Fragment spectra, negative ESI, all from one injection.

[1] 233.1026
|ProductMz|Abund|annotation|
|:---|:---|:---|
|59.0136|56|C2H3O2-|
|87.0086|60|C3H3O3-|
|101.9523|27||
|119.0495|95|C8H7O-|
|191.1926|32||
|196.1651|28||
|213.9158|28||
|233.1019|100|C10H17O6- (precursor)|
Interpretation: Ion C10H17O6-, likely [M-H]- of C10H18O6; structure open.

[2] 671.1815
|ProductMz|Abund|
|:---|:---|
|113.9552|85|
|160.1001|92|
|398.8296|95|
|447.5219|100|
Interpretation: Composition C29H35O18-; not identified further. This ion alone may not settle the call. Much of the strong signal is not assigned to this ion.

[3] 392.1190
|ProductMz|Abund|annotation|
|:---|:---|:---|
|59.0138|7|C2H3O2-|
|71.0140|4||
|85.0294|2||
|87.0088|100|C3H3O3-|
|89.0242|3||
|96.9602|18||
|98.0610|13|C5H8NO-|
|99.9257|6||
|115.9207|5||
|116.9284|7||
|123.0451|3||
|135.1387|2||
|161.0448|2||
|166.9491|2||
|170.0450|7|C7H8NO4-|
|241.0029|3||
|302.2257|2||
Interpretation: Ion C15H22NO11-, likely [M-H]- of C15H23NO11; structure open. Class: Organooxygen compounds.
Possible structures for C15H23NO11 [M-H]- (probability): CC(=O)NC1C(O)CC(O)(C(=O)O)OC1C(O)C(COC(C)=O)OC(C)=O 0.18; CC(=O)NC1C(O)CC(O)(C(=O)O)OC1C(OC(C)=O)C(O)COC(C)=O 0.12; CC(=O)NC(C(O)CC(=O)C(=O)O)C(O)C(OC(C)=O)C(O)COC(C)=O 0.03; something else 0.67

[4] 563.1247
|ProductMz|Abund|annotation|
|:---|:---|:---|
|59.0137|24|C2H3O2-|
|60.9930|17|CHO3-|
|63.9419|4||
|71.0138|14|C3H3O2-|
|73.0293|9|C3H5O2-|
|88.9880|100|C2HO4-|
|96.9599|26||
|99.0080|6|C4H3O3-|
|101.0240|11|C4H5O3-|
|113.0243|8|C5H5O3-|
|116.9281|21||
|133.0295|11|C8H5O2-|
|135.0448|35|C8H7O2-|
|153.0198|6|C7H5O4-|
|153.0557|7|C8H9O3-|
|161.0238|41|C9H5O3-|
|162.0270|11||
|179.0343|27|C9H7O4-|
|191.0553|11|C7H11O6-|
|315.1095|10||
|318.2774|5||
|353.0875|15|C16H17O9-|
|357.1168|29||
|383.0980|10|C17H19O10-|
|413.1092|19|C18H21O11-|
|519.1635|14||
|531.1594|14||
Interpretation: Best ion formula, uncertain: C22H27O17-.

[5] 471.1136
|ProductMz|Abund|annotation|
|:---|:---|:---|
|89.0397|2||
|105.0346|3||
|116.9285|4||
|133.0294|9|C8H5O2-|
|149.0242|1||
|177.0192|100|C9H5O4-|
|178.0230|1||
|471.1116|3|C20H23O13- (precursor)|
Interpretation: Tentatively O=c1ccc2cc(OC3OC(COC4OCC(O)(CO)C4O)C(O)C(O)C3O)c(O)cc2o1 or a related isomer (C20H24O13, [M-H]-).
Possible structures for C20H24O13 [M-H]- (probability): O=c1ccc2cc(OC3OC(COC4OCC(O)(CO)C4O)C(O)C(O)C3O)c(O)cc2o1 0.07; O=c1ccc2cc(O)c(OC3OC(COC4OCC(O)(CO)C4O)C(O)C(O)C3O)cc2o1 0.04; something else 0.89

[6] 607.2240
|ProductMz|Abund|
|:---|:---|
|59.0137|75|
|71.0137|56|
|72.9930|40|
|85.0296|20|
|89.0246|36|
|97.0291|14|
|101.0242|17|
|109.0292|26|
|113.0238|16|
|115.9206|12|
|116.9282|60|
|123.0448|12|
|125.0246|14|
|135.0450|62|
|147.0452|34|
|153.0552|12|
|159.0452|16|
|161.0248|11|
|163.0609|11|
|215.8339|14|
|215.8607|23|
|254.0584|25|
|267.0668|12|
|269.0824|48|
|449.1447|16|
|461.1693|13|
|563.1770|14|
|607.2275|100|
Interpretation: By mass alone: 163.0609 C6H11O5-, 153.0552 C8H9O3-, 125.0246 C6H5O3-, 123.0448 C7H7O2-, 113.0238 C5H5O3-, 109.0292 C6H5O2-, 101.0242 C4H5O3-, 97.0291 C5H5O2-, 89.0246 C3H5O3-, 85.0296 C4H5O2-, 72.9930 C2HO3-, 71.0137 C3H3O2-, 59.0137 C2H3O2-. Commonly read as 113.0238 (hexuronic acid or hexose fragment), 89.0246 (lactate), though other structures fit. Formula: undetermined. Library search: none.

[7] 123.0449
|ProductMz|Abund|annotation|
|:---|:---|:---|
|63.5266|32||
|77.0027|28||
|81.0345|73|C5H5O- (C2H2O lost)|
|89.5844|30||
|123.0446|100|C7H7O2- (precursor)|
Interpretation: Composition C7H7O2-; not identified further. May be an in-source fragment.

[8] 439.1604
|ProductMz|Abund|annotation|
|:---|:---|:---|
|59.0138|6|C2H3O2-|
|71.0139|4||
|89.0243|2||
|96.9598|4||
|99.9254|2||
|113.9256|2||
|115.9210|2||
|121.0301|2||
|122.0371|7||
|133.0295|2||
|135.0455|2||
|137.0241|6|C7H5O3-|
|149.0239|20|C8H5O3-|
|150.0318|58|C8H6O3-•|
|161.0248|2||
|164.0478|7||
|165.0192|28|C8H5O4-|
|165.0553|59|C9H9O3-|
|177.0217|2||
|180.0425|28|C9H8O4-•|
|195.0658|100|C10H11O4-|
|196.0687|3||
|243.0879|4|C11H15O6-|
|301.0725|3||
|316.0932|2||
|331.1193|10||
|391.1414|12||
|435.8021|2||
Interpretation: Tentatively COc1cc(C(O)C(CO)Oc2c(OC)cc(C(O)C(O)CO)cc2OC)ccc1O (C21H28O10, [M-H]-).
Possible structures for C21H28O10 [M-H]- (probability): COc1cc(C(O)C(CO)Oc2c(OC)cc(C(O)C(O)CO)cc2OC)ccc1O 0.64; something else 0.36

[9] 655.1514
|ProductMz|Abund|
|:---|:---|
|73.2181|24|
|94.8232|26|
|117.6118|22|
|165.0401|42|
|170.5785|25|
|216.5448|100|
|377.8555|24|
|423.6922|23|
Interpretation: Best ion formula, uncertain: C28H31O18-. Much of the strong signal is not assigned to this ion.

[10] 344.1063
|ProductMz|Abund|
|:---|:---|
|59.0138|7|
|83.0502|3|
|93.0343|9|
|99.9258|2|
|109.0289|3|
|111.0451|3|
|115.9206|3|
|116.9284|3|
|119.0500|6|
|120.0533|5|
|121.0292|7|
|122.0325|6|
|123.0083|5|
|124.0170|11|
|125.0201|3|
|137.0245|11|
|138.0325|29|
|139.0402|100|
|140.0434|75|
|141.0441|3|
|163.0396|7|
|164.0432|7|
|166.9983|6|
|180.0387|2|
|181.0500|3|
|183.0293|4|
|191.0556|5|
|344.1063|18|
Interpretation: By mass alone: 139.0402 C7H7O3-, 93.0343 C6H5O-, 59.0138 C2H3O2-. Formula: undetermined. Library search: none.

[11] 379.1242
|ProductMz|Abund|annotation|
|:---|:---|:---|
|57.0344|14|C3H5O-|
|59.0137|34|C2H3O2-|
|71.0137|30|C3H3O2-|
|72.9930|8|C2HO3-|
|73.0293|4|C3H5O2-|
|75.0087|12|C2H3O3-|
|85.0294|100|C4H5O2-|
|87.0086|4|C3H3O3-|
|89.0243|14|C3H5O3-|
|96.9599|5||
|99.0085|9|C4H3O3-|
|99.9257|19||
|100.9333|4||
|101.0241|11|C4H5O3-|
|111.0084|5|C5H3O3-|
|113.0243|14|C5H5O3-|
|115.9206|26||
|116.9284|12||
|129.0188|10|C5H5O4-|
|129.0557|30|C6H9O3-|
|147.0299|12|C5H7O5-|
|191.0192|34|C6H7O7-|
|199.0963|5|C10H15O4-|
|200.9858|4||
|216.8916|11||
|249.0613|15|C9H13O8-|
|267.0713|8|C9H15O9-|
|379.1229|33|C15H23O11- (precursor)|
Interpretation: Ion C15H23O11-, likely [M-H]- of C15H24O11; structure open.
Possible structures for C15H24O11 [M-H]- (probability): C#CCOC1OC(COC2OC(CO)C(O)C(O)C2O)C(O)C(O)C1O 0.06; C#CCOC1OC(CO)C(O)C(O)C1OC1OC(CO)C(O)C(O)C1O 0.05; something else 0.89

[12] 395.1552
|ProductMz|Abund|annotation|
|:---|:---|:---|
|57.0581|9||
|59.0138|15|C2H3O2-|
|60.0130|7||
|66.8949|7||
|69.0345|23|C4H5O-|
|97.0297|9|C5H5O2-|
|99.0084|10|C4H3O3-|
|115.9207|11||
|135.0454|12|C8H7O2-|
|147.0447|13|C9H7O2-|
|185.0088|15|C7H5O6-|
|187.0973|100|C9H15O4-|
|191.0347|26|C10H7O4-|
|209.0454|25|C10H9O5-|
|218.9917|18||
|259.0441|10||
|265.0589|9||
|305.2578|8||
|334.1616|8||
Interpretation: Best ion formula, uncertain: C16H27O11-.

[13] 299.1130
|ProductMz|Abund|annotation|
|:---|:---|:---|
|58.0060|6||
|59.0138|100|C2H3O2-|
|71.0138|56|C3H3O2-|
|72.9932|4|C2HO3-|
|85.0293|10|C4H5O2-|
|87.0085|3||
|89.0244|71|C3H5O3-|
|93.0347|3||
|95.0138|3||
|99.9256|10||
|101.0244|31|C4H5O3-|
|107.0503|8|C7H7O-|
|113.0244|23|C5H5O3-|
|115.9206|13||
|116.9284|17||
|119.0350|24|C4H7O4-|
|119.0501|37|C8H7O-|
|123.0323|8||
|137.0243|11|C7H5O3-|
|137.0605|4||
|138.0559|66||
|180.0654|3||
|192.9957|3||
|193.1231|7|C12H17O2-|
|217.1840|6||
|237.1128|4||
|281.1374|7||
|299.1140|5|C14H19O7- (precursor)|
Interpretation: [M-H]- of C14H20O7; probably Salidroside, OCC1OC(OCCc2ccc(O)cc2)C(O)C(O)C1O or a near isomer. Class: Organooxygen compounds.
Possible structures for C14H20O7 [M-H]- (probability): Salidroside, OCC1OC(OCCc2ccc(O)cc2)C(O)C(O)C1O 0.33; OCC1OC(OCCc2ccccc2O)C(O)C(O)C1O 0.09; OCC1OC(OCCc2cccc(O)c2)C(O)C(O)C1O 0.05; CC(OC1OC(CO)C(O)C(O)C1O)c1ccccc1O 0.05; something else 0.48

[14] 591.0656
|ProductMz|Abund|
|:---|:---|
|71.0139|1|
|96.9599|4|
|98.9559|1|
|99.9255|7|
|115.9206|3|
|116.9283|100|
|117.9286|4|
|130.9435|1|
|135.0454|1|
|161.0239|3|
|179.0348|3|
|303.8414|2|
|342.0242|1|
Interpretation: Reads as inorganic or metal-containing ion.

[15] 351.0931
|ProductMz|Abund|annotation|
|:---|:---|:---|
|55.0191|2||
|57.0345|19|C3H5O-|
|59.0137|12|C2H3O2-|
|71.0138|8|C3H3O2-|
|72.9931|3||
|75.0087|3||
|83.0138|4||
|84.0218|3||
|85.0295|100|C4H5O2-|
|86.0325|1||
|89.0243|2||
|97.0660|4||
|101.0243|2||
|111.0090|4|C5H3O3-|
|115.9201|3||
|116.9285|2||
|129.0192|13|C5H5O4-|
|138.0566|2||
|142.0991|2||
|147.0297|15|C5H7O5-|
|159.0667|3||
|173.0095|2||
|191.0196|39|C6H7O7-|
|209.0299|2||
|263.0826|2||
|266.9855|1||
|351.0926|5|C13H19O11- (precursor)|
Interpretation: Best ion formula, uncertain: C13H19O11-.
Possible structures for C13H20O11 [M-H]- (probability): O=C(O)C1C(OC2OC(CO)C(O)C(O)C2O)C(O)C(O)C2OC21 0.05; O=C1C(O)C(CO)OC(COC2OC(CO)C(O)C(=O)C2O)C1O 0.04; COC1OC(COC(=O)CCC(C(=O)O)C(=O)O)C(O)C(O)C1O 0.04; something else 0.87

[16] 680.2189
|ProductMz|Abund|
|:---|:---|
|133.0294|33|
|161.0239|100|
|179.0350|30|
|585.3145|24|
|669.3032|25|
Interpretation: Tentative formulas, best first: C31H38NO16- (score 0.74, explains 68%). If right, neutral C31H39NO16, [M-H]-. Assuming C31H38NO16-: assigned ions: 179.0350 C9H7O4-, 161.0239 C9H5O3-, 133.0294 C8H5O2-. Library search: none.

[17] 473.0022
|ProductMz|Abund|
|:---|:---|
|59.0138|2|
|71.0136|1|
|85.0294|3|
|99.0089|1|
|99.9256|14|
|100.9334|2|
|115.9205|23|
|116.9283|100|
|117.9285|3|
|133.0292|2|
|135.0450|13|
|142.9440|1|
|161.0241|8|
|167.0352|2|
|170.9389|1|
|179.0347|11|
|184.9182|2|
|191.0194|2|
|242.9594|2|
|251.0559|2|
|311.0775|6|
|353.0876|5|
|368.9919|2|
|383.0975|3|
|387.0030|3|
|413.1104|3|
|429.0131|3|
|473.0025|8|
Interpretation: Reads as inorganic or metal-containing ion.

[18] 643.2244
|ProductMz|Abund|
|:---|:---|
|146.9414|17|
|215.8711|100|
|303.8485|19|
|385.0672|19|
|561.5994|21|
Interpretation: Best ion formula, uncertain: C29H39O16-. This ion alone may not settle the call. Much of the strong signal is not assigned to this ion.

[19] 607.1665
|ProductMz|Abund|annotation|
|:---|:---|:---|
|59.0138|12|C2H3O2-|
|71.0137|11|C3H3O2-|
|72.9930|24|C2HO3-|
|85.0295|4|C4H5O2-|
|89.0241|5|C3H5O3-|
|109.0292|20|C6H5O2-|
|113.0244|4|C5H5O3-|
|121.0292|4|C7H5O2-|
|135.0450|8|C8H7O2-|
|145.0299|4|C9H5O2-|
|146.0372|4||
|147.0450|34|C9H7O2-|
|159.0449|15|C10H7O2-|
|161.0598|4|C10H9O2-|
|191.0564|4|C7H11O6-|
|242.0588|7|C14H10O4-•|
|251.0709|5|C16H11O3-|
|252.0780|4||
|253.0508|4|C15H9O4-|
|254.0579|19|C15H10O4-•|
|267.0650|6|C16H11O4-|
|268.0729|6|C16H12O4-•|
|269.0815|44|C16H13O4-|
|287.0929|7|C16H15O5-|
|431.1363|5||
|449.1461|11||
|563.1761|13|C27H31O13- (CO2 lost)|
|607.1655|100|C28H31O15- (precursor)|
Interpretation: Best ion formula, uncertain: C28H31O15-.
